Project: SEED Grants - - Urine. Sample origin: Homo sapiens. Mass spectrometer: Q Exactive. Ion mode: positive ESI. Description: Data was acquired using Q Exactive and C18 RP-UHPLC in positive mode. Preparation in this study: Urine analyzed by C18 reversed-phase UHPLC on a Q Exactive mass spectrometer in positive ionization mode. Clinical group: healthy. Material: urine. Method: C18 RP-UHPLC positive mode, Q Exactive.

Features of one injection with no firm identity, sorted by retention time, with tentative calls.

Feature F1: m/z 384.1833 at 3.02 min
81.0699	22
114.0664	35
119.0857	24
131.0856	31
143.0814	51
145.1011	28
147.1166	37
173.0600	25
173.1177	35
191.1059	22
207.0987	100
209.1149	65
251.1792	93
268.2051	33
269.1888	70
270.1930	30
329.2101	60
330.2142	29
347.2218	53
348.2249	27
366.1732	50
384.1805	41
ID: Mass differences fit H2O to 366.1732. Fragments with one fitting formula: 173.1177 C9H17O3+, 147.1166 C11H15+, 145.1011 C11H13+, 143.0814 C6H11N2O2+, 131.0856 C10H11+, 119.0857 C9H11+, 81.0699 C6H9+. No formula scored well. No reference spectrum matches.

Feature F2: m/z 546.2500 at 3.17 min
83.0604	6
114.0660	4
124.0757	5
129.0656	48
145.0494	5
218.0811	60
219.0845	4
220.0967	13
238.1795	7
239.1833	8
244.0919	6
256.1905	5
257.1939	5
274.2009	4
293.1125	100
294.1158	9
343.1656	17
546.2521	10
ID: Fragments with one fitting formula: 129.0656 C5H9N2O2+, 124.0757 C7H10NO+, 83.0604 C4H7N2+. No formula scored well. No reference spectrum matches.

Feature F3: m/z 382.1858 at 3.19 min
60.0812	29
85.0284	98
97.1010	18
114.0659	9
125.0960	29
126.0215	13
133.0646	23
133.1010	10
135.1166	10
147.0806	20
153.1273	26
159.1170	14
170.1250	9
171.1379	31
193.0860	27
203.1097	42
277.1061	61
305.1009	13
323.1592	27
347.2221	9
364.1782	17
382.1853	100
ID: C19H28NO7+; most likely C19H27NO7 as [M+H]+. No structure assigned.
Peak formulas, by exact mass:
382.1853 = C19H28NO7+ precursor
305.1009 = C16H17O6+ loss of C3H11NO
277.1061 = C15H17O5+
193.0860 = C11H13O3+
171.1379 = C10H19O2+
159.1170 = C12H15+
153.1273 = C10H17O+
147.0806 = C10H11O+
135.1166 = C10H15+
133.1010 = C10H13+
133.0646 = C9H9O+
125.0960 = C8H13O+
97.1010 = C7H13+
85.0284 = C4H5O2+
60.0812 = C3H10N+

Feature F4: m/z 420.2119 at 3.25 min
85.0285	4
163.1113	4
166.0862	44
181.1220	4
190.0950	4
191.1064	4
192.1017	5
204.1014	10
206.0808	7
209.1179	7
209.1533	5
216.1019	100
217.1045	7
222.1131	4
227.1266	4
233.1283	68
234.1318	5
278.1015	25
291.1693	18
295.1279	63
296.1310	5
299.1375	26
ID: Mass differences fit C5H7NO3 to 291.1693. Tentative formulas, best first: C21H30N3O6+ 0.40. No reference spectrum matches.

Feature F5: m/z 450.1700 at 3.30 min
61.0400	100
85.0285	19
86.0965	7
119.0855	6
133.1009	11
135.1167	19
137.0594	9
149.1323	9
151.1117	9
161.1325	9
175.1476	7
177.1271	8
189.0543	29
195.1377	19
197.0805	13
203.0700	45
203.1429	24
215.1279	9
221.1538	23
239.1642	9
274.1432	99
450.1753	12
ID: Fragments with one fitting formula: 161.1325 C12H17+, 151.1117 C10H15O+, 149.1323 C11H17+, 135.1167 C10H15+, 133.1009 C10H13+, 119.0855 C9H11+, 86.0965 C5H12N+, 85.0285 C4H5O2+. Tentative formulas, best first: C17H28N3O11+ 0.23. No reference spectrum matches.

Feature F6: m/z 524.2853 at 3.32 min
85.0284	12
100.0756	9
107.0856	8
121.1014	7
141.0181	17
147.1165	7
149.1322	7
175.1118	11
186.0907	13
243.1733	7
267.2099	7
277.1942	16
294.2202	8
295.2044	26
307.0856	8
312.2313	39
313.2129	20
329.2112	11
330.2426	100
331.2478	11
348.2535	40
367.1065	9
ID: Ion formula probably C27H42NO9+.
Peak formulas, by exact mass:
348.2535 = C21H34NO3+
330.2426 = C21H32NO2+
329.2112 = C21H29O3+
312.2313 = C21H30NO+
295.2044 = C21H27O+
294.2202 = C21H28N+
277.1942 = C21H25+
267.2099 = C20H27+
243.1733 = C17H23O+
186.0907 = C12H12NO+
175.1118 = C12H15O+
149.1322 = C11H17+
147.1165 = C11H15+
141.0181 = C6H5O4+
121.1014 = C9H13+
107.0856 = C8H11+
100.0756 = C5H10NO+
85.0284 = C4H5O2+

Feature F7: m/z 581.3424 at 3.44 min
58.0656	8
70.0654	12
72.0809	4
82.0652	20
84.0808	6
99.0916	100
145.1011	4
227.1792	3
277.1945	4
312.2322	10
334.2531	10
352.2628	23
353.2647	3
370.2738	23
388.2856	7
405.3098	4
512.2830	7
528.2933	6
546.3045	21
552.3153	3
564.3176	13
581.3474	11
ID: Mass differences fit NH3 to 564.3176, H2O + NH3 to 546.3045. Tentative formulas, best first: C30H49N2O9+ 0.82. Assuming C30H49N2O9+: main product ions: 564.3176 C30H46NO9+, 546.3045 C30H44NO8+, 528.2933 C30H42NO7+, 512.2830 C26H42NO9+, 388.2856 C24H38NO3+, 370.2738 C24H36NO2+, 352.2628 C24H34NO+, 312.2322 C21H30NO+, 99.0916 C5H11N2+, 84.0808 C5H10N+, 82.0652 C5H8N+, 70.0654 C4H8N+, 58.0656 C3H8N+. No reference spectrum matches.

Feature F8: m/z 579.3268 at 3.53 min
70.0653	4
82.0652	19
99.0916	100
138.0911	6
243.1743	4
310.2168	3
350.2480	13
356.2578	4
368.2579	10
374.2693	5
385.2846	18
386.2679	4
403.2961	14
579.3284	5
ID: Mass differences fit C6H8O6 to 403.2961. Tentative formulas, best first: C30H47N2O9+ 0.75. Assuming C30H47N2O9+: assigned ions: 403.2961 C24H39N2O3+, 385.2846 C24H37N2O2+, 374.2693 C23H36NO3+, 368.2579 C24H34NO2+, 356.2578 C23H34NO2+, 350.2480 C24H32NO+, 243.1743 C17H23O+, 138.0911 C8H12NO+, 99.0916 C5H11N2+, 82.0652 C5H8N+. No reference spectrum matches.

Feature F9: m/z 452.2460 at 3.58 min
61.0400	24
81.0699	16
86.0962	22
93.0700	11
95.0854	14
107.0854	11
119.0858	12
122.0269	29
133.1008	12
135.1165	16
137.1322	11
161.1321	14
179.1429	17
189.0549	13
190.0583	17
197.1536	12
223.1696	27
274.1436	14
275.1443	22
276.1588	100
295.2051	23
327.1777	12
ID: Fragments with one fitting formula: 161.1321 C12H17+, 137.1322 C10H17+, 135.1165 C10H15+, 133.1008 C10H13+, 119.0858 C9H11+, 107.0854 C8H11+, 95.0854 C7H11+, 93.0700 C7H9+, 86.0962 C5H12N+, 81.0699 C6H9+. Often a marker: 86.0962 (leucine or isoleucine immonium); isomers are possible. No formula scored well. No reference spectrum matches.

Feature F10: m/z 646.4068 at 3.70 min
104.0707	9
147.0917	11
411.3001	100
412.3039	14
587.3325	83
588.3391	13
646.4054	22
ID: Mass differences fit C3H9N to 587.3325. Fragments with one fitting formula: 147.0917 C9H11N2+, 104.0707 C4H10NO2+. No formula scored well. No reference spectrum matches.

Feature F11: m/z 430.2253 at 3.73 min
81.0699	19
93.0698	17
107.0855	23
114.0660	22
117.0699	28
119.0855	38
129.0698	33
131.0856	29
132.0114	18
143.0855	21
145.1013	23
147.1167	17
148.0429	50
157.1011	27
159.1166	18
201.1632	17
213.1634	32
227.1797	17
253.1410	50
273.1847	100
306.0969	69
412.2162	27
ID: Ion formula probably C21H36NO6S+.
Peak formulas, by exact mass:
412.2162 = C21H34NO5S+ loss of H2O
273.1847 = C18H25O2+
227.1797 = C17H23+
213.1634 = C16H21+
201.1632 = C15H21+
159.1166 = C12H15+
157.1011 = C12H13+
148.0429 = C5H10NO2S+
147.1167 = C11H15+
145.1013 = C11H13+
143.0855 = C11H11+
132.0114 = C4H6NO2S+
131.0856 = C10H11+
129.0698 = C10H9+
119.0855 = C9H11+
117.0699 = C9H9+
107.0855 = C8H11+
93.0698 = C7H9+
81.0699 = C6H9+

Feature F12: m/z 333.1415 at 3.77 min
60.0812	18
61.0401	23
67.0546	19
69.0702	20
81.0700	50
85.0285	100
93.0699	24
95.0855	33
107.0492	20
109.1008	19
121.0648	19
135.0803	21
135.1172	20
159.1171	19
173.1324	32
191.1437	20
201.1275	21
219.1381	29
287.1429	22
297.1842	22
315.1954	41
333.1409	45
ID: Fragments with one fitting formula: 135.1172 C10H15+, 121.0648 C8H9O+, 109.1008 C8H13+, 107.0492 C7H7O+, 95.0855 C7H11+, 93.0699 C7H9+, 85.0285 C4H5O2+, 81.0700 C6H9+, 69.0702 C5H9+, 67.0546 C5H7+, 60.0812 C3H10N+. Often a marker: 85.0285 (the acylcarnitine marker); isomers are possible. No formula scored well. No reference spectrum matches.

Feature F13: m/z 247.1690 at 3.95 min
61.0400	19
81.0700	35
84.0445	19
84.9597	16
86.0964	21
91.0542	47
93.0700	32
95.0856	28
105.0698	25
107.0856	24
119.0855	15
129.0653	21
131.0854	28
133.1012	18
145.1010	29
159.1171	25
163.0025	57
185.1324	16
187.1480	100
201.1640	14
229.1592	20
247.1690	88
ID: Mass differences fit H2O to 229.1592, CH2O2 to 201.1640, C2H4O2 to 187.1480. Fragments with one fitting formula: 159.1171 C12H15+, 145.1010 C11H13+, 133.1012 C10H13+, 131.0854 C10H11+, 119.0855 C9H11+, 107.0856 C8H11+, 105.0698 C8H9+, 95.0856 C7H11+, 93.0700 C7H9+, 91.0542 C7H7+, 86.0964 C5H12N+, 81.0700 C6H9+. Often a marker: 91.0542 (benzyl or tropylium), 86.0964 (leucine or isoleucine immonium); isomers are possible. No formula scored well. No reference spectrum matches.

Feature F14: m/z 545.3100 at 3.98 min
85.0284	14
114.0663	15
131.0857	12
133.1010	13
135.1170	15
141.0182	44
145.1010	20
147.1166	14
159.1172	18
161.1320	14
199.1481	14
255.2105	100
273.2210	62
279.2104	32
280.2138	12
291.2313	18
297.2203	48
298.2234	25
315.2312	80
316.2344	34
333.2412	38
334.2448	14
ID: Fragments with one fitting formula: 161.1320 C12H17+, 159.1172 C12H15+, 147.1166 C11H15+, 145.1010 C11H13+, 135.1170 C10H15+, 133.1010 C10H13+, 131.0857 C10H11+, 85.0284 C4H5O2+. No formula scored well. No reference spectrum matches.

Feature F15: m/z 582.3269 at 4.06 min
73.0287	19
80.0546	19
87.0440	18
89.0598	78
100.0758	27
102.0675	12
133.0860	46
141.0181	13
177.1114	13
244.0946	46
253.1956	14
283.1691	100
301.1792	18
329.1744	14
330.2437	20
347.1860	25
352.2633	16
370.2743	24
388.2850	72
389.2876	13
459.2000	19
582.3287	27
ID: Tentative formulas, best first: C30H48NO10+ 0.84. Assuming C30H48NO10+: assigned ions: 388.2850 C24H38NO3+, 370.2743 C24H36NO2+, 352.2633 C24H34NO+, 347.1860 C20H27O5+, 330.2437 C21H32NO2+, 329.1744 C20H25O4+, 301.1792 C19H25O3+, 283.1691 C19H23O2+, 253.1956 C19H25+, 177.1114 C8H17O4+, 141.0181 C6H5O4+, 133.0860 C6H13O3+, 100.0758 C5H10NO+, 89.0598 C4H9O2+, 87.0440 C4H7O2+, 73.0287 C3H5O2+. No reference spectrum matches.

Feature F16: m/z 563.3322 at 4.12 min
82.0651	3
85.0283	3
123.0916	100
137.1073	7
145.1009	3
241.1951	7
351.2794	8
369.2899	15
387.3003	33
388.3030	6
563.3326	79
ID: C30H47N2O8+; most likely C30H46N2O8 as [M+H]+. No structure assigned.
Peak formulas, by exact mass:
563.3326 = C30H47N2O8+ precursor
387.3003 = C24H39N2O2+
369.2899 = C24H37N2O+
351.2794 = C24H35N2+
241.1951 = C18H25+
137.1073 = C8H13N2+
123.0916 = C7H11N2+

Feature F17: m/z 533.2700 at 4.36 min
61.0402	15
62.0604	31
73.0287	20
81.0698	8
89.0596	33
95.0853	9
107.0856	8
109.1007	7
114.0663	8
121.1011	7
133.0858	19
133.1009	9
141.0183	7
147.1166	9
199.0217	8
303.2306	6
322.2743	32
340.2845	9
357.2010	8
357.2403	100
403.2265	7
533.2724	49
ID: C27H42NaO9+; most likely C27H42O9 as [M+Na]+. No structure assigned.
Peak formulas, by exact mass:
533.2724 = C27H42NaO9+ precursor
357.2403 = C21H34NaO3+
199.0217 = C6H8NaO6+
147.1166 = C11H15+
141.0183 = C6H5O4+
133.1009 = C10H13+
133.0858 = C6H13O3+
121.1011 = C9H13+
109.1007 = C8H13+
107.0856 = C8H11+
95.0853 = C7H11+
89.0596 = C4H9O2+
81.0698 = C6H9+
73.0287 = C3H5O2+

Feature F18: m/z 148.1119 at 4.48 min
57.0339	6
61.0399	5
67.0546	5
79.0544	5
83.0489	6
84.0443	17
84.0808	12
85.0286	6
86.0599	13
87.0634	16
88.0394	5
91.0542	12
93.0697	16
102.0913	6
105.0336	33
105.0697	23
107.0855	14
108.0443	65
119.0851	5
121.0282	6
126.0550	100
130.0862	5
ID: Ion formula probably C10H14N+. Some main peaks are unassigned, so the spectrum may be mixed.

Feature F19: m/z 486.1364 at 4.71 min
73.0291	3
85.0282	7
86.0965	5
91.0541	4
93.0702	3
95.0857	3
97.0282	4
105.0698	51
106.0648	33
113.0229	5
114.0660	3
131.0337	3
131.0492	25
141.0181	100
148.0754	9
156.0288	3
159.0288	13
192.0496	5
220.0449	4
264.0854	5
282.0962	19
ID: Fragments with one fitting formula: 106.0648 C7H8N+, 105.0698 C8H9+, 86.0965 C5H12N+, 85.0282 C4H5O2+. Tentative formulas, best first: C17H29NO13P+ 0.31; C22H25NNaO10+ 0.09. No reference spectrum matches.

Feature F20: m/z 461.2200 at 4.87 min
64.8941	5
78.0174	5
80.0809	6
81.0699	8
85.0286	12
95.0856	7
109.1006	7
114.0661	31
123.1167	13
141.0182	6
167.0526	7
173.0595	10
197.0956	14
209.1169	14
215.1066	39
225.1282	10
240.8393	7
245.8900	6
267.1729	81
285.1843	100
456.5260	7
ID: Fragments with one fitting formula: 123.1167 C9H15+, 114.0661 C4H8N3O+, 109.1006 C8H13+, 95.0856 C7H11+, 85.0286 C4H5O2+, 81.0699 C6H9+. No formula scored well. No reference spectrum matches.

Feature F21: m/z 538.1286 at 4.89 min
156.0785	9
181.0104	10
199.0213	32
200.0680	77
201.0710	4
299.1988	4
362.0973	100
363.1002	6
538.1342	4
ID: Mass differences fit C6H8O6 to 362.0973. Tentative formulas, best first: C26H29KNO7S+ 0.19. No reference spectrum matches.

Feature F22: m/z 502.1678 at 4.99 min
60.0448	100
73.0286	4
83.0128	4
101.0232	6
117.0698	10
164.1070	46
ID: Fragments with one fitting formula: 164.1070 C10H14NO+, 117.0698 C9H9+, 101.0232 C4H5O3+, 60.0448 C2H6NO+. Tentative formulas, best first: C23H29NNaO10+ 0.37; C25H28NO10+ 0.10. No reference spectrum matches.
